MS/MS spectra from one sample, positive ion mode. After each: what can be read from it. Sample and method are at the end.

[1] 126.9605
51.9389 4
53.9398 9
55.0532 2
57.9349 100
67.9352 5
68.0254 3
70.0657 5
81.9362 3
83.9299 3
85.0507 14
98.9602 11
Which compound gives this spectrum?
Reads as inorganic or metal-containing ion.

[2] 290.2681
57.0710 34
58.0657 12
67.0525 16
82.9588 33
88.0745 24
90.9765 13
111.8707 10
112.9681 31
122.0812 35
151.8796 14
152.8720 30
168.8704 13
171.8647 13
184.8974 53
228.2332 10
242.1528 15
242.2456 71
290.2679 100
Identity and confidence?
Low-mass fragments fit 122.0812 C4H12NO3+. Formula: undetermined. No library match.

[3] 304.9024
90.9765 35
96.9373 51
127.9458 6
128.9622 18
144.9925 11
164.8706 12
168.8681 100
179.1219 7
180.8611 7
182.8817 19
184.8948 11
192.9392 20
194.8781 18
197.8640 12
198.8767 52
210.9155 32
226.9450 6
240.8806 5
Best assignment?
Reads as inorganic or metal-containing ion.

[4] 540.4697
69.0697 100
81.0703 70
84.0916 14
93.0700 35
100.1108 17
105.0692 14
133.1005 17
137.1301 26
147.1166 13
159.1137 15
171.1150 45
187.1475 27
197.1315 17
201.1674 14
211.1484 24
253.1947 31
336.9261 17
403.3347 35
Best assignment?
Low-mass fragments fit 147.1166 C11H15+, 93.0700 C7H9+, 69.0697 C5H9+. Formula: undetermined. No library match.

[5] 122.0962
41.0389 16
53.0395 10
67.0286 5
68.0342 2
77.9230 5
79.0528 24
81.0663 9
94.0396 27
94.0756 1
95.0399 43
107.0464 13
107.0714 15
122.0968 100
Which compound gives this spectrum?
Ion formula probably C8H12N+. This spectrum alone may not be enough to confirm it.

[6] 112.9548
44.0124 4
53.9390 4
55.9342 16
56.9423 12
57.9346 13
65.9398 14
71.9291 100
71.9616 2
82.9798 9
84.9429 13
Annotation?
Reads as inorganic or metal-containing ion.

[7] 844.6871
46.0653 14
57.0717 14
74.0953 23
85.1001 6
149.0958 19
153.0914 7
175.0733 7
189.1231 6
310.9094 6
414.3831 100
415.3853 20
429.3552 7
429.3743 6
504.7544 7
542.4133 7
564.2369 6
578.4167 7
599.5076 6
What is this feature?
Low-mass fragments fit 149.0958 C10H13O+, 46.0653 C2H8N+. Formula: undetermined. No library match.

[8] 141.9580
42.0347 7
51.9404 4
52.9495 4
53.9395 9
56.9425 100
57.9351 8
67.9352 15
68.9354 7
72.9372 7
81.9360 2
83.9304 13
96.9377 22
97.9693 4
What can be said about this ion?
Reads as inorganic or metal-containing ion.

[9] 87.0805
42.0352 19
43.0192 43
45.0336 74 C2H5O+ (loss of C3H6)
55.0543 100 C4H7+ (loss of CH4O)
55.0786 3
56.9418 6
59.0499 22 C3H7O+ (loss of C2H4)
69.9345 74
70.9418 53
Which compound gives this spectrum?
Ion formula probably C5H11O+. This spectrum alone may not be enough to confirm it.
Ranked candidates for C5H10O [M+H]+: 2-methyl-3-buten-2-ol, C=CC(C)(C)O: 15%; 2-Pentanone, CCCC(C)=O: 8%; Pentanal, CCCCC=O: 4%; none of these: 73%

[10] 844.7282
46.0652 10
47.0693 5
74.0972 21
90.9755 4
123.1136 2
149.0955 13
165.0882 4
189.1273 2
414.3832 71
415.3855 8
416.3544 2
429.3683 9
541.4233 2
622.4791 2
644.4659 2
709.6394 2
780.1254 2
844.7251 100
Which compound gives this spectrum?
Low-mass fragments fit 149.0955 C10H13O+, 46.0652 C2H8N+. Formula: undetermined. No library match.

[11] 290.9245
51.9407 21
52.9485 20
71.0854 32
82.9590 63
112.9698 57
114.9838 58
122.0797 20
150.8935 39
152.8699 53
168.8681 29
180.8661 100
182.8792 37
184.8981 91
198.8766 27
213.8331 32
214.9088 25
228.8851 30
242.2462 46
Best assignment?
Reads as inorganic or metal-containing ion.

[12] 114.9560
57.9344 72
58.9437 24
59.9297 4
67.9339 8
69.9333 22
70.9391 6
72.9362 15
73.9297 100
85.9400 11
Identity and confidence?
Reads as inorganic or metal-containing ion.

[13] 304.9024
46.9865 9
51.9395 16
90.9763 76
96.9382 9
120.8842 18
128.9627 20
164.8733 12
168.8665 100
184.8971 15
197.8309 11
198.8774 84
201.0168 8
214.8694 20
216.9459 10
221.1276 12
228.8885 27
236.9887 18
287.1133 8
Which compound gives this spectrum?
Reads as inorganic or metal-containing ion.

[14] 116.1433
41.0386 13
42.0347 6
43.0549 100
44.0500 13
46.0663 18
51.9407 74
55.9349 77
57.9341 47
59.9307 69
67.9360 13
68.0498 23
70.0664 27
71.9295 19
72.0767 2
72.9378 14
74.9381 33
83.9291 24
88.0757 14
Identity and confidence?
Ion C7H18N+, likely [M+H]+ of C7H17N; structure open. Some main peaks are unassigned, so the spectrum may be mixed.

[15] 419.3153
47.0501 15
57.0707 67 C4H9+
71.0856 100 C5H11+
72.0886 14
83.0835 5
85.1003 46 C6H13+
87.0350 8
90.9741 10
95.0842 5
100.1147 11
130.1626 8
149.0225 88 C8H5O3+
149.0874 7
150.0259 8
215.9027 9
261.0179 8
279.8051 7
318.1826 4
What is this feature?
Ion formula probably C26H43O4+. This spectrum alone may not be enough to confirm it.

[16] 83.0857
41.0271 11
41.0394 44 C3H5+ (loss of C3H6)
42.0341 16
43.0550 20 C3H7+ (loss of C3H4)
54.9473 13
55.0548 100 C4H7+ (loss of C2H4)
69.0446 18
What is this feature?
Ion formula probably C6H11+. This spectrum alone may not be enough to confirm it.

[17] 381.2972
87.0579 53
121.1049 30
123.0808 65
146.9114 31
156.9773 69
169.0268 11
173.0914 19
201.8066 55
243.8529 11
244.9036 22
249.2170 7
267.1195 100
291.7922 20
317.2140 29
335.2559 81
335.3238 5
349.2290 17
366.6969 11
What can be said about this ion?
Precursor loses C2H6O to 335.2559. Low-mass fragments fit 173.0914 C7H13N2O3+. Formula: undetermined. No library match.

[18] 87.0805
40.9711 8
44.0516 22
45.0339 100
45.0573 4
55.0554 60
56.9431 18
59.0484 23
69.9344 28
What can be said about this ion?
Ion C5H11O+, likely [M+H]+ of C5H10O; structure open.

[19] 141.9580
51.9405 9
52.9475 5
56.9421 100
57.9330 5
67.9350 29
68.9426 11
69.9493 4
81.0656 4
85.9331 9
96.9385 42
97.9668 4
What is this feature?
Reads as inorganic or metal-containing ion.

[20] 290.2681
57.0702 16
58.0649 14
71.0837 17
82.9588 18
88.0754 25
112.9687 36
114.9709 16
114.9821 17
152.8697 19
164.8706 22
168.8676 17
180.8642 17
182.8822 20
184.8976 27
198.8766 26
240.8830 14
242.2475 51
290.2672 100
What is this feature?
Low-mass fragments fit 88.0754 C4H10NO+, 58.0649 C3H8N+, 57.0702 C4H9+. Formula: undetermined. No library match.

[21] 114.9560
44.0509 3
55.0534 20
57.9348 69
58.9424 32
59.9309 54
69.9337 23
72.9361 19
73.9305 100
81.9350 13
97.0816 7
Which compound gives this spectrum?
Reads as inorganic or metal-containing ion.

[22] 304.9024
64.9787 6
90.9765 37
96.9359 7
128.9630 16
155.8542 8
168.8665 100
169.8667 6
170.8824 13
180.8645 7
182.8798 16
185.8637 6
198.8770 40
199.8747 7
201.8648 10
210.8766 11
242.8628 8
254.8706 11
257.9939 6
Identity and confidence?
Reads as inorganic or metal-containing ion.

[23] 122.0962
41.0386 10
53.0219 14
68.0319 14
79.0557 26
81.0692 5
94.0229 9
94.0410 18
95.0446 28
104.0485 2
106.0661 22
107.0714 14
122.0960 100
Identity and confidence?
Ion formula probably C8H12N+. This scan alone may not settle the call.

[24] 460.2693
46.0658 100 C2H8N+
75.0450 9
83.0833 9
90.9762 12
119.0851 55 C9H11+
135.0802 14 C9H11O+
151.0710 3
195.1759 7
251.1629 4 C15H23O3+
323.2168 4
324.8093 7
339.1971 4
341.1954 10 C18H29O6+ (loss of C8H9N)
354.8148 3
383.8726 15
427.8124 7
428.3591 17
443.1739 4
Best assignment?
Ion formula probably C26H38NO6+.

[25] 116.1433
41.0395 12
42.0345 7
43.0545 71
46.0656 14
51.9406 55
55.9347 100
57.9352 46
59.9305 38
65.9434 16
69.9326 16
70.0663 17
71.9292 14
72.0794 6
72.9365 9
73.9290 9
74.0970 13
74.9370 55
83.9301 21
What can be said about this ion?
Ion C7H18N+, likely [M+H]+ of C7H17N; structure open. Some main peaks are unassigned, so the spectrum may be mixed.

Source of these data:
Sample origin: Homo sapiens
Acquired on: 6545 Q-TOF LC/MS
Title: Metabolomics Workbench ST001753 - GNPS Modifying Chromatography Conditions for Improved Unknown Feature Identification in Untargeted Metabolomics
Keywords: GNPS
